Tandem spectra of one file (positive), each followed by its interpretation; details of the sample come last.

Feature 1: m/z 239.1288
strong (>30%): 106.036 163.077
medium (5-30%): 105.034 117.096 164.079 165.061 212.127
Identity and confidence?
Likely formula C13H18O4 ([M+H]+, ion C13H19O4+). Likely class: Benzene and substituted derivatives. A better scan would help confirm this. Elutes at 352 s.
Candidates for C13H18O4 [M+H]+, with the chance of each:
  1-(2-hydroxypropoxy)propan-2-yl benzoate, CC(O)COCC(C)OC(=O)c1ccccc1, p=0.17
  1-(1-hydroxypropan-2-yloxy)propan-2-yl benzoate, CC(CO)OCC(C)OC(=O)c1ccccc1, p=0.08
  2-(2-hydroxypropoxy)propyl benzoate, CC(O)COC(C)COC(=O)c1ccccc1, p=0.08
  3-(3-hydroxypropoxy)propyl benzoate, O=C(OCCCOCCCO)c1ccccc1, p=0.05
  2-(1-hydroxypropan-2-yloxy)propyl benzoate, CC(CO)OC(C)COC(=O)c1ccccc1, p=0.04
  not listed, p=0.58

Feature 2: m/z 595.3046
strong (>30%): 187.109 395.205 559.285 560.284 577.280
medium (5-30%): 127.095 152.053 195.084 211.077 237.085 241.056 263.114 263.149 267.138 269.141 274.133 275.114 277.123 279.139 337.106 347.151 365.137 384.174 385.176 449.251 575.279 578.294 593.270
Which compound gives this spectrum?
Neutral losses: 2 H2O to 559.285, C6H10O4 to 449.251. Formula: undetermined. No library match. Elutes at 352 s.

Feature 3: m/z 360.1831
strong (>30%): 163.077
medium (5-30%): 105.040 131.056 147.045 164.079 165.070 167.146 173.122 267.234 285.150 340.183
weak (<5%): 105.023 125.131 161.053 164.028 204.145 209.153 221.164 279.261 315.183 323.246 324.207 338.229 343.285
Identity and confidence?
Tentatively Di(propylene glycol) dibenzoate, CC(COCC(C)OC(=O)c1ccccc1)OC(=O)c1ccccc1 or a related isomer (C20H22O5, [M+NH4]+). A better scan would help confirm this. Elutes at 354 s.
Candidates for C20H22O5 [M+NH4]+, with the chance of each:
  Di(propylene glycol) dibenzoate, CC(COCC(C)OC(=O)c1ccccc1)OC(=O)c1ccccc1, p=0.26
  2-(2-benzoyloxypropoxy)propyl benzoate, CC(COC(=O)c1ccccc1)OCC(C)OC(=O)c1ccccc1, p=0.09
  2-(1-benzoyloxypropan-2-yloxy)propyl benzoate, CC(COC(=O)c1ccccc1)OC(C)COC(=O)c1ccccc1, p=0.08
  3-(3-benzoyloxypropoxy)propyl benzoate, O=C(OCCCOCCCOC(=O)c1ccccc1)c1ccccc1, p=0.06
  not listed, p=0.51

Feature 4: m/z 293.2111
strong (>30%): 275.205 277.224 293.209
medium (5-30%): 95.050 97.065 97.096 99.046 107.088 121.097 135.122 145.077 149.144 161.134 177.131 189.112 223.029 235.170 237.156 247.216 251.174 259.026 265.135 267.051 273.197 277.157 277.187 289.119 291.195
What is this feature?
Tentative composition C18H29O3+. Much of the strong signal is not assigned to this ion. Elutes at 356 s.

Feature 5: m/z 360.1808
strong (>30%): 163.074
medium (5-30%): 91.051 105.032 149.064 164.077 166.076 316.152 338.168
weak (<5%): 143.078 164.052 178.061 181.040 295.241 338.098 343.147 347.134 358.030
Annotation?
Likely Di(propylene glycol) dibenzoate, CC(COCC(C)OC(=O)c1ccccc1)OC(=O)c1ccccc1 or a close isomer (C20H22O5, [M+NH4]+). Likely class: Benzene and substituted derivatives. A better scan would help confirm this. Elutes at 360 s.
Candidates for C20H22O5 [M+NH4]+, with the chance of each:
  Di(propylene glycol) dibenzoate, CC(COCC(C)OC(=O)c1ccccc1)OC(=O)c1ccccc1, p=0.46
  2-(2-benzoyloxypropoxy)propyl benzoate, CC(COC(=O)c1ccccc1)OCC(C)OC(=O)c1ccccc1, p=0.19
  2-(1-benzoyloxypropan-2-yloxy)propyl benzoate, CC(COC(=O)c1ccccc1)OC(C)COC(=O)c1ccccc1, p=0.09
  3-(3-benzoyloxypropoxy)propyl benzoate, O=C(OCCCOCCCOC(=O)c1ccccc1)c1ccccc1, p=0.08
  not listed, p=0.18

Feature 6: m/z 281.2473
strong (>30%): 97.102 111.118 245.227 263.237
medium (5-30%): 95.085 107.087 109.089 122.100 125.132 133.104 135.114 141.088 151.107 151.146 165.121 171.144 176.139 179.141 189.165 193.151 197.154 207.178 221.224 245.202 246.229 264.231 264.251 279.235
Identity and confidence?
Neutral losses: H2O to 263.237, 2 H2O to 245.227. The ion is C18H33O2+. Likely class: Fatty Acyls. Elutes at 364 s.

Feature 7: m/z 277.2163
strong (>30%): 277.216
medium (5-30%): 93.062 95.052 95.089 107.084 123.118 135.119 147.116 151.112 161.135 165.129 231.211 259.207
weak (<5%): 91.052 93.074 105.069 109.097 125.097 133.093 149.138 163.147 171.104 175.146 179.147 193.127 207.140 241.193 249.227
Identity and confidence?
Neutral losses: H2O to 259.207, CH2O2 to 231.211. The ion is C18H29O2+. Elutes at 368 s.

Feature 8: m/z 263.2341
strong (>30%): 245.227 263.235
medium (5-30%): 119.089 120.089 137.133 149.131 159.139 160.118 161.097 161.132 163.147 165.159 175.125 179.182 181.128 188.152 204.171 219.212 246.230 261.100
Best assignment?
The ion is C18H31O+. A better scan would help confirm this. Elutes at 371 s.

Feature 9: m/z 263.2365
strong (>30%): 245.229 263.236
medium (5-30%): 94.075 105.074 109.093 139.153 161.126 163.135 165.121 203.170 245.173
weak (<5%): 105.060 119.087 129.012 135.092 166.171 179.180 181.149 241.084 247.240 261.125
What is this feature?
Neutral losses: H2O to 245.229. The ion is C18H31O+. A better scan would help confirm this. Elutes at 372 s.

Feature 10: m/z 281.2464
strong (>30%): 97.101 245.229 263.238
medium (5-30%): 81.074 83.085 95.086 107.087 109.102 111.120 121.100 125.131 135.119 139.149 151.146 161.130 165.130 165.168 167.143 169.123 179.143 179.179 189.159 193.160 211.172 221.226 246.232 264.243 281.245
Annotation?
Neutral losses: H2O to 263.238, C2H4O2 to 221.226. Likely formula C18H32O2 ([M+H]+, ion C18H33O2+). Likely class: Fatty Acyls. Elutes at 373 s.

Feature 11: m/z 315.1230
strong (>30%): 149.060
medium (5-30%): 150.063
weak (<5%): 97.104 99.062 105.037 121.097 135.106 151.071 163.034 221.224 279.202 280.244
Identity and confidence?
Likely Diethylene glycol dibenzoate, O=C(OCCOCCOC(=O)c1ccccc1)c1ccccc1 (C18H18O5, [M+H]+). A better scan would help confirm this. Elutes at 373 s.
Candidates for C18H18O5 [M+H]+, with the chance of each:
  Diethylene glycol dibenzoate, O=C(OCCOCCOC(=O)c1ccccc1)c1ccccc1, p=0.87
  not listed, p=0.13

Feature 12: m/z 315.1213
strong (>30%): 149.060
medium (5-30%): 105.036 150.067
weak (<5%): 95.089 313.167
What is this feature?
Likely Diethylene glycol dibenzoate, O=C(OCCOCCOC(=O)c1ccccc1)c1ccccc1 (C18H18O5, [M+H]+). A better scan would help confirm this. Elutes at 375 s.
Candidates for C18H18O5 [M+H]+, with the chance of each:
  Diethylene glycol dibenzoate, O=C(OCCOCCOC(=O)c1ccccc1)c1ccccc1, p=0.87
  not listed, p=0.13

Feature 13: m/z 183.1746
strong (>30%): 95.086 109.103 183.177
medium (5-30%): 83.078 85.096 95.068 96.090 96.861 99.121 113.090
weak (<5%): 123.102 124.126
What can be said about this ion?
By mass alone: 109.103 C8H13+. Formula candidates: C12H23O+, score 0.34. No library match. Elutes at 376 s.

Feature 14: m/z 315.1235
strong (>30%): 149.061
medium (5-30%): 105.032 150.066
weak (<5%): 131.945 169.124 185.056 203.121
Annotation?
Likely Diethylene glycol dibenzoate, O=C(OCCOCCOC(=O)c1ccccc1)c1ccccc1 (C18H18O5, [M+H]+). A better scan would help confirm this. Elutes at 378 s.
Candidates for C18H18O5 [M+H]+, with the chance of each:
  Diethylene glycol dibenzoate, O=C(OCCOCCOC(=O)c1ccccc1)c1ccccc1, p=0.87
  not listed, p=0.13

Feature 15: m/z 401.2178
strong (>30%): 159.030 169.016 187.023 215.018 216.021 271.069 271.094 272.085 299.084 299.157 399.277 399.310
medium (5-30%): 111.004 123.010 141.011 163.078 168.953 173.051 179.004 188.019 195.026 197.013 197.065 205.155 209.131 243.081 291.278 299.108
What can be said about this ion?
The ion is C20H33O8+. A better scan would help confirm this. Much of the strong signal is not assigned to this ion. Elutes at 379 s.

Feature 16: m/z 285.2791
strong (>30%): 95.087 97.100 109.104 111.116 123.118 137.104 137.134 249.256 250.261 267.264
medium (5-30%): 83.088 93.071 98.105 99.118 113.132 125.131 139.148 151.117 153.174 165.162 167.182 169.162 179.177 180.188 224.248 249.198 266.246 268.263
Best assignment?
Tentative composition C18H37O2+. Elutes at 381 s.

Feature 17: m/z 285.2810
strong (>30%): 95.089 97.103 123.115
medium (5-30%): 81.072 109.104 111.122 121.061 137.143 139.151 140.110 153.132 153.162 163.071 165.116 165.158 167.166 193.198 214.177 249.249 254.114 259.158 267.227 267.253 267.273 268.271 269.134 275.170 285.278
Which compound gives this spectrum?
Neutral losses: H2O to 267.273. Tentative composition C18H37O2+. A better scan would help confirm this. Much of the strong signal is not assigned to this ion. Elutes at 382 s.

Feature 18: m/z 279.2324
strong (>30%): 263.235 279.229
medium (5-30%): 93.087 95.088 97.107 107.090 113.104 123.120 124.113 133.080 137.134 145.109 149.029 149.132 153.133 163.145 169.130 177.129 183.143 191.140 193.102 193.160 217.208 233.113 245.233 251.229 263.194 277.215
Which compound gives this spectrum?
Tentative composition C18H31O2+. Elutes at 382 s.

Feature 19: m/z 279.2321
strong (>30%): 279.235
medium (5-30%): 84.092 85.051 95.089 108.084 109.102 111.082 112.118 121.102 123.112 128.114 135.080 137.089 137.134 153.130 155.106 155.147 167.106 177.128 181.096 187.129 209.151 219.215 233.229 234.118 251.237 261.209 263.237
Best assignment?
Neutral losses: CO to 251.237, CH2O2 to 233.229. Tentative composition C18H31O2+. Elutes at 386 s.

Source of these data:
Sample origin: Homo sapiens
Instrument: maXis
Sample: method: reverse phase C18, positive ESI, maXis II; material: skin swab; extract: 80% methanol; clinical group: deceased; treatment: decomposition of donor body outdoors
Title: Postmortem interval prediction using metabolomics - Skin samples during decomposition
